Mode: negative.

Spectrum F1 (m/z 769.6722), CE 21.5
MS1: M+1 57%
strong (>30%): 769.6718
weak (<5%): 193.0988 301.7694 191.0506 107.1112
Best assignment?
Tentative composition C50H89O5-. A better scan would help confirm this. tR 26.1 min.

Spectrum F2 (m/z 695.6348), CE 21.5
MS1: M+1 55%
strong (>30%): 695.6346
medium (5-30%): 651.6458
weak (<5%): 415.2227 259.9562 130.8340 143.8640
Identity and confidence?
Likely inorganic or metal-containing ion. Estimated probability 0.65. tR 26.2 min.

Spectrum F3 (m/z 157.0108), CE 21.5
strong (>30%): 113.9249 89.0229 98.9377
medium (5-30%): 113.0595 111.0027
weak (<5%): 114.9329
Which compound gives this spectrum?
Likely inorganic or metal-containing ion. Estimated probability 0.80. The spectrum may be mixed. tR 26.6 min.

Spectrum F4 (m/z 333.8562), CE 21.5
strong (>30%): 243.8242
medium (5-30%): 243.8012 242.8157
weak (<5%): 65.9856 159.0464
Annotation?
Likely inorganic or metal-containing ion. A better scan would help confirm this. Estimated probability 0.78. tR 26.9 min.

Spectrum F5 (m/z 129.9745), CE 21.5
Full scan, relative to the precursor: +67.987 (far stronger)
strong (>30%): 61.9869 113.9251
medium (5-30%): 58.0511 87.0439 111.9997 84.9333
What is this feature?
Likely inorganic or metal-containing ion. A better scan would help confirm this. Estimated probability 0.71. tR 27.1 min.

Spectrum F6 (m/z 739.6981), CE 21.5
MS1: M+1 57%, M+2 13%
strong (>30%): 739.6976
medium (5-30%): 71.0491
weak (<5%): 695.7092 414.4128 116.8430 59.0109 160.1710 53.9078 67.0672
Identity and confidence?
Mass differences fit CO2 to 695.7092. No formula scored well. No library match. tR 27.8 min.

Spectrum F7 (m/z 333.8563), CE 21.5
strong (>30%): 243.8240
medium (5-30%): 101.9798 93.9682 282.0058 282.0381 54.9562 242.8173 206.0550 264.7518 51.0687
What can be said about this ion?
Likely inorganic or metal-containing ion. Estimated probability 0.65. tR 29.0 min.

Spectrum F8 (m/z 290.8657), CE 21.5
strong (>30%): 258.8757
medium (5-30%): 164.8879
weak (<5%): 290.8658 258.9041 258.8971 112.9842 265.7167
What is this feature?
Likely inorganic or metal-containing ion. Estimated probability 0.80. tR 36.3 min.

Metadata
Species: Solanum lycopersicum
Instrument: Thermo Q Exactive Plus Orbitrap
Method: C30 reversed phase, negative mode
Material: roots
Strain: Moneymaker
Treatment: hypoxia (48 h waterlogging)
Extract: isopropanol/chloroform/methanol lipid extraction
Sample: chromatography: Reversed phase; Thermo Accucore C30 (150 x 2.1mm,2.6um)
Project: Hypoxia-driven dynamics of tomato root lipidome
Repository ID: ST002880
